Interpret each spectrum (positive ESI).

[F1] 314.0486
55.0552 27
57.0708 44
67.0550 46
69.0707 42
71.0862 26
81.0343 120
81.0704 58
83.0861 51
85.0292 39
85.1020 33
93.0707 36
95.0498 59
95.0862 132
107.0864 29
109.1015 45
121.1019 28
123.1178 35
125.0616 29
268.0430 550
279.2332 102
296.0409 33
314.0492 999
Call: Losses from the precursor: CH2O2 to 268.0430. Candidate ion formulas, none certain: C10H13NNaO9+ (83% of fragment height). Top candidate: [M+Na]+ of C10H13NO9. If C10H13NNaO9+: fragment formulas: 268.0430 C9H11NNaO7+, 95.0862 C7H11+, 95.0498 C6H7O+, 93.0707 C7H9+, 85.0292 C4H5O2+, 83.0861 C6H11+, 81.0704 C6H9+, 81.0343 C5H5O+, 71.0862 C5H11+, 69.0707 C5H9+, 67.0550 C5H7+, 57.0708 C4H9+, 55.0552 C4H7+. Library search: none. RT = 17.8 min

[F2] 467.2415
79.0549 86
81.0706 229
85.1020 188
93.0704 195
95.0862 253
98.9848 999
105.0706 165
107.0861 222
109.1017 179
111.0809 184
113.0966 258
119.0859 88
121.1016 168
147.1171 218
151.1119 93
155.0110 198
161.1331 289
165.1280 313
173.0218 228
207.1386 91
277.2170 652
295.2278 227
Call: Candidate ion formulas, none certain: C21H40O9P+ (100% of fragment height); C26H36NaO6+ (100% of fragment height). Top candidate: [M+H]+ of C21H39O9P. If C21H40O9P+: fragment formulas: 295.2278 C18H31O3+, 277.2170 C18H29O2+, 207.1386 C13H19O2+, 173.0218 C3H10O6P+, 165.1280 C11H17O+, 161.1331 C12H17+, 155.0110 C3H8O5P+, 151.1119 C10H15O+, 147.1171 C11H15+, 121.1016 C9H13+, 119.0859 C9H11+, 113.0966 C7H13O+, 111.0809 C7H11O+, 109.1017 C8H13+, 107.0861 C8H11+, 105.0706 C8H9+, 98.9848 H4O4P+, 95.0862 C7H11+, 93.0704 C7H9+, 85.1020 C6H13+, 81.0706 C6H9+, 79.0549 C6H7+. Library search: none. RT = 18.2 min

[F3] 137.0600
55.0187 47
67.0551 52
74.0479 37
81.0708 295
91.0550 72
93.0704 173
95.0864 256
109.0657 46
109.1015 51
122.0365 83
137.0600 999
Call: C8H9O2+; most likely C8H8O2 as [M+H]+. No structure assigned. Estimated probability 0.78. RT = 18.6 min.
Peaks:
- 137.0600 C8H9O2+ (precursor)
- 122.0365 C7H6O2+•
- 109.0657 C7H9O+
- 93.0704 C7H9+
- 91.0550 C7H7+
- 81.0708 C6H9+
- 67.0551 C5H7+
- 55.0187 C3H3O+

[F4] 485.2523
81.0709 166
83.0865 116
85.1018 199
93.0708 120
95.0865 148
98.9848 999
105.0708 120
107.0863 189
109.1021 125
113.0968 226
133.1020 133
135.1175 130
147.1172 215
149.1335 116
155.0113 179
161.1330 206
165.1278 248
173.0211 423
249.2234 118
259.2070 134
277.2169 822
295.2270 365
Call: Small ions: 161.1330 C12H17+, 149.1335 C11H17+, 147.1172 C11H15+, 135.1175 C10H15+, 133.1020 C10H13+, 113.0968 C7H13O+, 109.1021 C8H13+, 107.0863 C8H11+, 105.0708 C8H9+, 95.0865 C7H11+, 93.0708 C7H9+, 85.1018 C6H13+, 83.0865 C6H11+, 81.0709 C6H9+. Candidate ion formulas, none certain: C21H42O10P+ (100% of fragment height). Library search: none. RT = 18.2 min

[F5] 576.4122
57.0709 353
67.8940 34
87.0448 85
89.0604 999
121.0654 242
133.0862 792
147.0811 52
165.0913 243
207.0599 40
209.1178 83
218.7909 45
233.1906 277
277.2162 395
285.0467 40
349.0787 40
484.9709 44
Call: Likely Anapoe-X-114, CC(C)(C)CC(C)(C)c1ccc(OCCOCCOCCOCCOCCOCCOCCOCCO)cc1 (C30H54O9, [M+NH4]+). Likely class: Benzene and substituted derivatives. Estimated probability 0.71. RT = 17.5 min.
Structure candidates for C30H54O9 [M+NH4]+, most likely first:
- Anapoe-X-114, CC(C)(C)CC(C)(C)c1ccc(OCCOCCOCCOCCOCCOCCOCCOCCO)cc1, p=71%
- other, p=29%
Peaks:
- 277.2162 C18H29O2+ (*CCOCCOc1ccc(C(C)(C)CC(C)(C)C)cc1)
- 233.1906 C16H25O+ (*CCOc1ccc(C(C)(C)CC(C)(C)C)cc1)
- 209.1178 C12H17O3+
- 165.0913 C10H13O2+
- 147.0811 C10H11O+
- 133.0862 C6H13O3+ (*CCOCCOCCO)
- 121.0654 C8H9O+
- 89.0604 C4H9O2+ (*CCOCCO)
- 87.0448 C4H7O2+
- 57.0709 C4H9+ (*C(C)(C)C)

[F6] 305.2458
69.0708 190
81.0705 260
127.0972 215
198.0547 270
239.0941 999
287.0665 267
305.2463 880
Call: Composition C18H34NaO2+; not identified further. This ion alone may not settle the call. RT = 18.4 min

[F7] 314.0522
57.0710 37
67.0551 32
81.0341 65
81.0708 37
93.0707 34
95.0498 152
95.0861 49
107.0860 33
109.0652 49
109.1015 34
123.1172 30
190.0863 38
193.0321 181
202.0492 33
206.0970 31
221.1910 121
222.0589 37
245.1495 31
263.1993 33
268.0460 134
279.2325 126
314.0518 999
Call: Small ions: 109.1015 C8H13+, 107.0860 C8H11+, 95.0861 C7H11+, 95.0498 C6H7O+, 93.0707 C7H9+, 81.0708 C6H9+, 81.0341 C5H5O+, 67.0551 C5H7+, 57.0710 C4H9+. Formula: undetermined. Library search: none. RT = 18.1 min

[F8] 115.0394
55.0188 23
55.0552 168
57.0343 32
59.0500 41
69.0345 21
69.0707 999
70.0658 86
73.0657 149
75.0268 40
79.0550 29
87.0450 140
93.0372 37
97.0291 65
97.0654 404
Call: Composition C5H7O3+; not identified further. Possibly formed in the source. Much of the strong signal is not assigned to this ion. RT = 17.6 min

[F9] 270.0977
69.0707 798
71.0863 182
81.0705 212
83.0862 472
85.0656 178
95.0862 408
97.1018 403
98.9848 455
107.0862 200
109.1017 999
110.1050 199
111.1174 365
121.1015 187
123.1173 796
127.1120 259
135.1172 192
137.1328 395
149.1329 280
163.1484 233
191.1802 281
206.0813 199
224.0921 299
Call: C12H16NO6+; most likely C12H15NO6 as [M+H]+. No structure assigned. This scan alone may not settle the call. Estimated probability 0.82. RT = 18.2 min.
Peaks:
- 224.0921 C11H14NO4+
- 206.0813 C11H12NO3+
- 135.1172 C10H15+
- 123.1173 C9H15+
- 121.1015 C9H13+
- 109.1017 C8H13+
- 107.0862 C8H11+
- 97.1018 C7H13+
- 95.0862 C7H11+
- 85.0656 C5H9O+
- 83.0862 C6H11+
- 81.0705 C6H9+
- 71.0863 C5H11+
- 69.0707 C5H9+

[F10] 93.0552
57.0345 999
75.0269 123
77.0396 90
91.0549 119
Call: Tentative composition C3H9O3+. Estimated probability 0.81. RT = 18.1 min.
Structure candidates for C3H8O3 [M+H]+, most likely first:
- Glycerol, OCC(O)CO, p=42%
- propane-1,1,2-triol, CC(O)C(O)O, p=10%
- other, p=48%
Peaks:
- 57.0345 C3H5O+

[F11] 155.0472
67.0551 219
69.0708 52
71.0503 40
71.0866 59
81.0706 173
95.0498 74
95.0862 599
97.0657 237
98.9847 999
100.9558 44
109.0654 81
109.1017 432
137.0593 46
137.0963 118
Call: Losses from the precursor: C4H8 to 98.9847. Small ions: 71.0866 C5H11+, 67.0551 C5H7+. Formula: undetermined. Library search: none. RT = 18.4 min

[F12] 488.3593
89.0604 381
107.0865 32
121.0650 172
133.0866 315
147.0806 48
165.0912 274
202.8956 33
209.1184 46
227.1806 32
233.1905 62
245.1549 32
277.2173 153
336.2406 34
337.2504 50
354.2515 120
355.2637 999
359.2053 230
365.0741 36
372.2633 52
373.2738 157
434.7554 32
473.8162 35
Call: Tentative composition C26H50NO7+. Estimated probability 0.87. RT = 17.7 min.
Peaks:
- 373.2738 C24H37O3+
- 355.2637 C24H35O2+
- 354.2515 C16H36NO7+
- 233.1905 C16H25O+
- 209.1184 C12H17O3+
- 165.0912 C10H13O2+
- 147.0806 C10H11O+
- 121.0650 C8H9O+

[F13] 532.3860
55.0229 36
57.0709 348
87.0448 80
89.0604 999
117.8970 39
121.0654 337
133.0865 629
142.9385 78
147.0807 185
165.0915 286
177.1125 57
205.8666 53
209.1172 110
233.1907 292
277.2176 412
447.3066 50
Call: Tentatively CC(C)(C)CC(C)(C)c1ccc(OCCOCCOCCOCCOCCOCCOCCO)cc1 (C28H50O8, [M+NH4]+). Likely class: Benzene and substituted derivatives. Estimated probability 0.62. RT = 17.6 min.
Structure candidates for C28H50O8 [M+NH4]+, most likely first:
- CC(C)(C)CC(C)(C)c1ccc(OCCOCCOCCOCCOCCOCCOCCO)cc1, p=62%
- other, p=38%
Peaks:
- 277.2176 C18H29O2+
- 233.1907 C16H25O+
- 209.1172 C12H17O3+
- 165.0915 C10H13O2+
- 147.0807 C10H11O+
- 121.0654 C8H9O+
- 87.0448 C4H7O2+
- 57.0709 C4H9+

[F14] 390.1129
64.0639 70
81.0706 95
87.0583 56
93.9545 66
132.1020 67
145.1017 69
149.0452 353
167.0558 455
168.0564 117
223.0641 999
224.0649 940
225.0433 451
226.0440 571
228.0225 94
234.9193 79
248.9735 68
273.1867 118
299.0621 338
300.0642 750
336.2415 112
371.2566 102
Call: Reads as siloxane background ion. Estimated probability 0.95. RT = 18.1 min

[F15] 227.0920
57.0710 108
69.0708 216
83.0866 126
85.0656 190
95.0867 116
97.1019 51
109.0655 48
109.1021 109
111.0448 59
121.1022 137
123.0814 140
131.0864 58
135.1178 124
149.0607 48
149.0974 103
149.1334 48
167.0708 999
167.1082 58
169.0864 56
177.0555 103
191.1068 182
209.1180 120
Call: Tentative composition C11H15O5+. Estimated probability 0.82. RT = 18.1 min.
Peaks:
- 177.0555 C10H9O3+
- 169.0864 C9H13O3+
- 167.0708 C9H11O3+
- 149.0974 C10H13O+
- 149.0607 C9H9O2+
- 131.0864 C10H11+
- 123.0814 C8H11O+
- 121.1022 C9H13+
- 111.0448 C6H7O2+
- 109.1021 C8H13+
- 109.0655 C7H9O+
- 97.1019 C7H13+
- 95.0867 C7H11+
- 85.0656 C5H9O+
- 83.0866 C6H11+
- 69.0708 C5H9+
- 57.0710 C4H9+

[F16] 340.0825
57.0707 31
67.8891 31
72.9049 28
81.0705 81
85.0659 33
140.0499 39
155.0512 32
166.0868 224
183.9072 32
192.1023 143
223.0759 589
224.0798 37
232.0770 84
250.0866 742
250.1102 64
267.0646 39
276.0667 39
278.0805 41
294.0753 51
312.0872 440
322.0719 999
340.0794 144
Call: C18H14NO6+; most likely C18H13NO6 as [M+H]+. No structure assigned. Estimated probability 0.84. RT = 17.5 min.
Structure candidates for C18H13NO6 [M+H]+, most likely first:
- O=C(O)c1ccc2c(c1)C(=O)N(C(Cc1ccccc1)C(=O)O)C2=O, p=18%
- 3,4-bis(4-hydroxyphenyl)-1H-pyrrole-2,5-dicarboxylic acid, O=C(O)c1[nH]c(C(=O)O)c(-c2ccc(O)cc2)c1-c1ccc(O)cc1, p=10%
- other, p=72%
Peaks:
- 340.0794 C18H14NO6+ (precursor)
- 322.0719 C18H12NO5+
- 312.0872 C17H14NO5+
- 250.0866 C16H12NO2+
- 232.0770 C16H10NO+
- 223.0759 C15H11O2+

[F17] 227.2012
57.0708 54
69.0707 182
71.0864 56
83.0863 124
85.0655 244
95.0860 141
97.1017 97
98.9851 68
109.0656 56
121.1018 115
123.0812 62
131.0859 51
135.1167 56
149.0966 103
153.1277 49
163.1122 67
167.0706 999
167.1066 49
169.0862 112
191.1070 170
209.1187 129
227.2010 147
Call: C14H27O2+; most likely C14H26O2 as [M+H]+. No structure assigned. Much of the strong signal is not assigned to this ion. RT = 18.1 min

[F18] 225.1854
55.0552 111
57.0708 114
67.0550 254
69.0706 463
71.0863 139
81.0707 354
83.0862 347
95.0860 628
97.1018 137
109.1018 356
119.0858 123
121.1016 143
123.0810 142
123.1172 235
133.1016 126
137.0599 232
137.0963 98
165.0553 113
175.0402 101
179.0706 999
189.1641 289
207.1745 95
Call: Composition C14H25O2+; not identified further. Estimated probability 1.00. RT = 17.9 min.
Peaks:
- 207.1745 C14H23O+
- 189.1641 C14H21+
- 137.0963 C9H13O+
- 123.1172 C9H15+
- 123.0810 C8H11O+
- 121.1016 C9H13+
- 119.0858 C9H11+
- 109.1018 C8H13+
- 97.1018 C7H13+
- 95.0860 C7H11+
- 83.0862 C6H11+
- 81.0707 C6H9+
- 71.0863 C5H11+
- 69.0706 C5H9+
- 67.0550 C5H7+
- 57.0708 C4H9+
- 55.0552 C4H7+

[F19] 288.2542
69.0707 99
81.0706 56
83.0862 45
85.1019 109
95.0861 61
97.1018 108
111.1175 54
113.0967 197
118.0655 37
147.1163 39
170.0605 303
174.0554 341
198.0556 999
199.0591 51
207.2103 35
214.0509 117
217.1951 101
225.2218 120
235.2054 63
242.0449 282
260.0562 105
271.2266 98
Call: C16H34NO3+; most likely C16H30O3 as [M+NH4]+. No structure assigned. Much of the strong signal is not assigned to this ion. RT = 17.6 min

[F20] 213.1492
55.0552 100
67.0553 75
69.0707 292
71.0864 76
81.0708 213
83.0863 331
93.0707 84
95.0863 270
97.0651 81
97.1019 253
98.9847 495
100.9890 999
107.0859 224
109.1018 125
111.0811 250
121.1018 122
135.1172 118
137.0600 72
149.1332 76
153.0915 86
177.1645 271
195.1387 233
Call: C12H21O3+; most likely C12H20O3 as [M+H]+. No structure assigned. Estimated probability 0.75. RT = 17.5 min.
Peaks:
- 195.1387 C12H19O2+
- 153.0915 C9H13O2+
- 149.1332 C11H17+
- 135.1172 C10H15+
- 121.1018 C9H13+
- 111.0811 C7H11O+
- 109.1018 C8H13+
- 107.0859 C8H11+
- 97.1019 C7H13+
- 97.0651 C6H9O+
- 95.0863 C7H11+
- 93.0707 C7H9+
- 83.0863 C6H11+
- 81.0708 C6H9+
- 71.0864 C5H11+
- 69.0707 C5H9+
- 67.0553 C5H7+
- 55.0552 C4H7+

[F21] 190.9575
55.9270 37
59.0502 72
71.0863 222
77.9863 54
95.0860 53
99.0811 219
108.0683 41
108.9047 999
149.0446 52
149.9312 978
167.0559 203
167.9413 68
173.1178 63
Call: Formula: undetermined. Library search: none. RT = 17.9 min

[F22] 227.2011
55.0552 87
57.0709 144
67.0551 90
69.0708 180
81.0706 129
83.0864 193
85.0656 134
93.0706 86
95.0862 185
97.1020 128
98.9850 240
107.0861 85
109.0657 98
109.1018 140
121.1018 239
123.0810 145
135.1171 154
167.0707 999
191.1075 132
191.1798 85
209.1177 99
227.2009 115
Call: C14H27O2+; most likely C14H26O2 as [M+H]+. No structure assigned. Likely class: Fatty Acyls. Estimated probability 0.92. RT = 17.6 min.
Peaks:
- 227.2009 C14H27O2+ (precursor)
- 191.1798 C14H23+
- 123.0810 C8H11O+
- 121.1018 C9H13+
- 109.1018 C8H13+
- 109.0657 C7H9O+
- 107.0861 C8H11+
- 97.1020 C7H13+
- 95.0862 C7H11+
- 93.0706 C7H9+
- 85.0656 C5H9O+
- 83.0864 C6H11+
- 81.0706 C6H9+
- 69.0708 C5H9+
- 67.0551 C5H7+
- 57.0709 C4H9+
- 55.0552 C4H7+

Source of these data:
Source: Mus musculus
Mass spectrometer: Q-Exactive
Study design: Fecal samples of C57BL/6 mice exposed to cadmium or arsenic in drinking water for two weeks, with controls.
Time: 2 weeks exposure
Material: feces
Strain: C57BL/6
Medium: drinking water
Method: nanoLC Q-Exactive positive DDA
Title: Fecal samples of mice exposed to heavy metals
